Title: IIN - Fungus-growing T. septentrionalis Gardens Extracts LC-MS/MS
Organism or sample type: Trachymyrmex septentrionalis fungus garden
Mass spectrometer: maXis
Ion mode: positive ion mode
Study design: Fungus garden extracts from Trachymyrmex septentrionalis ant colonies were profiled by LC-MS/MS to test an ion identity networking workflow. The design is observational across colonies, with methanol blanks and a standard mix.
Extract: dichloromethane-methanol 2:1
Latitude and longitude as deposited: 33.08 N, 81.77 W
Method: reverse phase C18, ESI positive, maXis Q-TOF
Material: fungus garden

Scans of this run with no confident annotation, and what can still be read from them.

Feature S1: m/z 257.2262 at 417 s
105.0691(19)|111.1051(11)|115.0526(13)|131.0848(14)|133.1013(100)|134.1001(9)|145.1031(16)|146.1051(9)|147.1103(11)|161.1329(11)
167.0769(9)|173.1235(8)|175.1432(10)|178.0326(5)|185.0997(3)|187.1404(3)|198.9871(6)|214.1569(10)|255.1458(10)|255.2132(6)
Best ion formula, uncertain: C19H29+. Possibly formed in the source. Confidence 0.87.
Annotated peaks: 105.0691: C8H9+ loss of C11H20; 131.0848: C10H11+ loss of C9H18; 133.1013: C10H13+ loss of C9H16; 161.1329: C12H17+ loss of C7H12

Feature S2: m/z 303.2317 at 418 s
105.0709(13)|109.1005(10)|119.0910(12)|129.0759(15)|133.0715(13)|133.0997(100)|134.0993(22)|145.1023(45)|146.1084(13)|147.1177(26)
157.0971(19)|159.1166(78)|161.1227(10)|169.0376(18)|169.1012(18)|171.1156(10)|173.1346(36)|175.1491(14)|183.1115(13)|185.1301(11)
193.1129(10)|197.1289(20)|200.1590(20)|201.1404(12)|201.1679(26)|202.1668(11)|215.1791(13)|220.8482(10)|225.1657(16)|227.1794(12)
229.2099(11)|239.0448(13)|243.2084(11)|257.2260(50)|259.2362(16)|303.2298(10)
The ion is C20H31O2+. Some main peaks are unassigned, so the spectrum may be mixed.

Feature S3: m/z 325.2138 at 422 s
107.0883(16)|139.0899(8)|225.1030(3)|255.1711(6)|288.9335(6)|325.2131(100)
The ion is C20H30NaO2+. This ion alone may not settle the call.

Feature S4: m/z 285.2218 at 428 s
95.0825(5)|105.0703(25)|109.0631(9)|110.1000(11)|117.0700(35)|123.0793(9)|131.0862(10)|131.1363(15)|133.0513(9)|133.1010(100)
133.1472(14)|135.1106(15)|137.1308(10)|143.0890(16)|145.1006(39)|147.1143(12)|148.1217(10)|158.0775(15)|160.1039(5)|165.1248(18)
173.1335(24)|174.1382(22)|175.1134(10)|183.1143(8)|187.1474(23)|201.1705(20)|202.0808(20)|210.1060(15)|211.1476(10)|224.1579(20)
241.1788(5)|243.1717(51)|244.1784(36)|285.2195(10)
Best ion formula, uncertain: C20H29O+. Some main peaks are unassigned, so the spectrum may be mixed.

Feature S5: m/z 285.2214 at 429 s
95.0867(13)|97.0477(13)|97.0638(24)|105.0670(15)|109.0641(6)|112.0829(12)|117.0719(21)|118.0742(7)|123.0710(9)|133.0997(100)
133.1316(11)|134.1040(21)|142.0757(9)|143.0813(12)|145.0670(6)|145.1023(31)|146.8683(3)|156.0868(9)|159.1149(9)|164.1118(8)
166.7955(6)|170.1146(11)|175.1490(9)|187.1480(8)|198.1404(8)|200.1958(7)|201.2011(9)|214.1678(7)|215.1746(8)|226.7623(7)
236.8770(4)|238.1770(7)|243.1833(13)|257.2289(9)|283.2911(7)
Best ion formula, uncertain: C20H29O+. Confidence 0.87.
Candidates for C20H28O [M+H]+, with the chance of each: 3,4-didehydro retinol, CC(C=CC1=C(C)C=CCC1(C)C)=CC=CC(C)=CCO, p=0.24; not listed, p=0.76
Annotated peaks: 95.0867: C7H11+ loss of C13H18O; 97.0638: C6H9O+ loss of C14H20; 109.0641: C7H9O+ loss of C13H20; 133.0997: C10H13+ loss of C10H16O; 145.1023: C11H13+ loss of C9H16O; 175.1490: C13H19+ loss of C7H10O; 187.1480: C14H19+ loss of C6H10O

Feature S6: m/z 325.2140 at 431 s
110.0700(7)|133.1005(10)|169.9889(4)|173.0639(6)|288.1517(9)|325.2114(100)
The ion is C20H30NaO2+. This ion alone may not settle the call.

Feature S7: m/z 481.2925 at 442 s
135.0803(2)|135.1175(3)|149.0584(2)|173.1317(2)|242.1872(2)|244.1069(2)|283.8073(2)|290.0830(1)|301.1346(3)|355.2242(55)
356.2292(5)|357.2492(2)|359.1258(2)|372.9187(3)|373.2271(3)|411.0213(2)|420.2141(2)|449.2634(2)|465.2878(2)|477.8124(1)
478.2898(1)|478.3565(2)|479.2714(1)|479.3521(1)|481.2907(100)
Likely formula C28H42O5 ([M+Na]+, ion C28H42NaO5+). Confidence 0.74.
Candidates for C28H42O5 [M+Na]+, with the chance of each: Chaxine B, CC(C)C(C)C=CC(C)C1CCC2C(=CC(=O)OC3(C)CCC(O)CC3=O)C(=O)CCC21C, p=0.30; CC(C)C(C)C=CC(C)C1CCC2C(=CC(=O)OC3CCC(C)(O)C(=O)C3)C(=O)CCC21C, p=0.03; not listed, p=0.67
Annotated peaks: 135.1175: C10H15+; 481.2907: precursor

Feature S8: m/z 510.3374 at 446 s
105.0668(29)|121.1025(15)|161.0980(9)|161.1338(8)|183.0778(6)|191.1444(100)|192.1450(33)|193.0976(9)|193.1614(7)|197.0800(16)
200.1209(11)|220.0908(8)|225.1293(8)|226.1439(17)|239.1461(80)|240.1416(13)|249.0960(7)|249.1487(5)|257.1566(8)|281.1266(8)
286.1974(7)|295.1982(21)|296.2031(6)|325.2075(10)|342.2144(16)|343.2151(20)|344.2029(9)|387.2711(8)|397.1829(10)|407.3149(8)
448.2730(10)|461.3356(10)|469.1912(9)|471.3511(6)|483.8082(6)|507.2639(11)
Best ion formula, uncertain: C35H44NO2+. A better scan would help confirm this. Some main peaks are unassigned, so the spectrum may be mixed.

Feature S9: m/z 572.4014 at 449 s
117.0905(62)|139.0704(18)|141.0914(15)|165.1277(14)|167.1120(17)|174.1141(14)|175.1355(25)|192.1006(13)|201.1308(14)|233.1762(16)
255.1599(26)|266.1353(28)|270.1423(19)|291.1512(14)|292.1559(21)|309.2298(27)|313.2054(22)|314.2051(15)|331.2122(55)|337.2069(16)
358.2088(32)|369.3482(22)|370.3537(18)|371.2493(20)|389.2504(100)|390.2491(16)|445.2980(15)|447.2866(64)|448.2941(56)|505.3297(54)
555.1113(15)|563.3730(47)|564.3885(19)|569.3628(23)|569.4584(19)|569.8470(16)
Best ion formula, uncertain: C27H58NO11+. The call may need more than this one scan. Some main peaks are unassigned, so the spectrum may be mixed.

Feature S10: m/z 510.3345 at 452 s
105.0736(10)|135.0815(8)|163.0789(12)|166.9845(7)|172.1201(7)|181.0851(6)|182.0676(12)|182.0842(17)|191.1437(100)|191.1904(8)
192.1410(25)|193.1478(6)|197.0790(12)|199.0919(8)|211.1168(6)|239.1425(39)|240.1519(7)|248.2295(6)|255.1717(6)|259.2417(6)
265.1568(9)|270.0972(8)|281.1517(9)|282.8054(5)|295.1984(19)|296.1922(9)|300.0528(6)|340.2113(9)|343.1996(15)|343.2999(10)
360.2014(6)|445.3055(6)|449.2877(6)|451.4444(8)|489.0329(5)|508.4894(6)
Likely formula C35H40O2 ([M+NH4]+, ion C35H44NO2+). A better scan would help confirm this. Confidence 0.70.
Annotated peaks: 135.0815: C9H11O+; 191.1437: C13H19O+; 239.1425: C17H19O+; 259.2417: C19H31+; 265.1568: C19H21O+; 281.1517: C19H21O2+

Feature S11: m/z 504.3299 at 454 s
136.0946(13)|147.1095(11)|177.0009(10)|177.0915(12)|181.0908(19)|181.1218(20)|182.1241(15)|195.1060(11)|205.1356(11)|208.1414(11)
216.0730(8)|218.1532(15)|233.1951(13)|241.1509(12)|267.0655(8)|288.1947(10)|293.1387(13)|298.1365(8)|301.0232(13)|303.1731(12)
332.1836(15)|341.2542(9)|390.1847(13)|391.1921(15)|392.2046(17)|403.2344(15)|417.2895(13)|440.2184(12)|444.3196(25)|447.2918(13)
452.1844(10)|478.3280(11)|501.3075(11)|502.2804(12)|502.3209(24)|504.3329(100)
The ion is C27H47NNaO6+. A better scan would help confirm this.

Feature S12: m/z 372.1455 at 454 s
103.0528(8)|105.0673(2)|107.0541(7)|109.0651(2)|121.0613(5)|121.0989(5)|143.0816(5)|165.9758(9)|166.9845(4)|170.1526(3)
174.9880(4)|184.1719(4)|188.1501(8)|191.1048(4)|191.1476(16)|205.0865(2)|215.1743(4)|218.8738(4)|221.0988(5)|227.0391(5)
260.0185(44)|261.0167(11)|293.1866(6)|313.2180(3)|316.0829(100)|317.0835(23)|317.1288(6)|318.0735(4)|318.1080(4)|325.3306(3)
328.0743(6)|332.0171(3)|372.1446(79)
Likely formula C21H25NOS2 ([M+H]+, ion C21H26NOS2+). Confidence 0.88.
Candidates for C21H25NOS2 [M+H]+, with the chance of each: CC(C)(C)c1cc(Sc2nc3ccccc3s2)cc(C(C)(C)C)c1O (in silico), p=0.19; CC(C)(C)c1cc(Sc2nc3ccccc3s2)c(O)c(C(C)(C)C)c1 (in silico), p=0.04; not listed, p=0.77
Annotated peaks: 103.0528: C8H7+; 221.0988: C13H17OS+ loss of C8H9NS; 260.0185: C13H10NOS2+ loss of C8H16; 316.0829: C17H18NOS2+ loss of C4H8; 372.1446: precursor

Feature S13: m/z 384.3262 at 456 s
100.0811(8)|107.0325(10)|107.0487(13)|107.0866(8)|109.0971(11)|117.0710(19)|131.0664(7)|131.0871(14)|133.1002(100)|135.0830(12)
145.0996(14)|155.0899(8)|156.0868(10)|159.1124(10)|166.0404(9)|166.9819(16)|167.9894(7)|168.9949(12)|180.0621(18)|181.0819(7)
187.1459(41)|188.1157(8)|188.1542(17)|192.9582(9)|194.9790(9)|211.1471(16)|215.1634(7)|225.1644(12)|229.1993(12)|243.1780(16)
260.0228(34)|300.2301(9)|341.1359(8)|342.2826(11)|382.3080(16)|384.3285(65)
Best ion formula, uncertain: C26H42NO+. A better scan would help confirm this.

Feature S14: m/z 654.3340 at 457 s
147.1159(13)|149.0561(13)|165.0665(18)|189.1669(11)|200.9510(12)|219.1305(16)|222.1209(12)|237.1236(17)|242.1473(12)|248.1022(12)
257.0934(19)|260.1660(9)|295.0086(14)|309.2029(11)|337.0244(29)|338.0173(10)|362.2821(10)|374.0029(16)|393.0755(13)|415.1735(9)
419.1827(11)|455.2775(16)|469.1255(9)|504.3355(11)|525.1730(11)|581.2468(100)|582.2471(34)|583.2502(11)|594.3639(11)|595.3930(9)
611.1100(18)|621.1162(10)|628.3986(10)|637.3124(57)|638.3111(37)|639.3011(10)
Best ion formula, uncertain: C33H54NO8P2+. The call may need more than this one scan. Confidence 0.54.
Candidates for C33H50O8P2 [M+NH4]+, with the chance of each: CC(C)(C)c1ccc(OP2(=O)OCC3(CO2)COP(=O)(Oc2ccc(C(C)(C)C)cc2C(C)(C)C)OC3)c(C(C)(C)C)c1, p=0.25; not listed, p=0.75
Annotated peaks: 147.1159: C11H15+; 165.0665: C6H14O3P+; 237.1236: C10H22O4P+; 257.0934: C12H18O4P+; 260.1660: C16H22NO2+; 581.2468: C29H43O8P2+ loss of C4H11N

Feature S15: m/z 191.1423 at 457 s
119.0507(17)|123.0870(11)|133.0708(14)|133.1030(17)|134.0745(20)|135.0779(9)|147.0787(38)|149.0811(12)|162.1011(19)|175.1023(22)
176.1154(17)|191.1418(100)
Best ion formula, uncertain: C13H19O+. Some main peaks are unassigned, so the spectrum may be mixed.

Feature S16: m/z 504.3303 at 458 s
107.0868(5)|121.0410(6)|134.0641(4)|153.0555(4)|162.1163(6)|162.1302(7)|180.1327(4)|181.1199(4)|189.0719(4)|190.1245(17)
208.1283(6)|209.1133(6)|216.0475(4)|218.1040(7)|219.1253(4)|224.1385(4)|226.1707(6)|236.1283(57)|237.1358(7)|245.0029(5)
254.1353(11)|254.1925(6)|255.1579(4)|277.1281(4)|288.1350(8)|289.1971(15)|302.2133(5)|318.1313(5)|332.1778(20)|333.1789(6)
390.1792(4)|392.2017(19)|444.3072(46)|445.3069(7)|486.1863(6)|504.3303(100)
Likely formula C27H47NO6 ([M+Na]+, ion C27H47NNaO6+). A better scan would help confirm this. Confidence 0.89.
Annotated peaks: 107.0868: C8H11+; 153.0555: C8H9O3+; 181.1199: C9H18NaO2+; 189.0719: C6H14NaO5+; 209.1133: C10H18NaO3+; 216.0475: C6H11NNaO6+; 218.1040: C9H16NO5+; 236.1283: C13H18NO3+; 254.1353: C11H21NNaO4+; 302.2133: C19H28NO2+; 318.1313: C15H21NNaO5+ loss of C12H26O; 392.2017: C19H31NNaO6+ loss of C8H16; 444.3072: C25H43NNaO4+ loss of C2H4O2; 504.3303: precursor
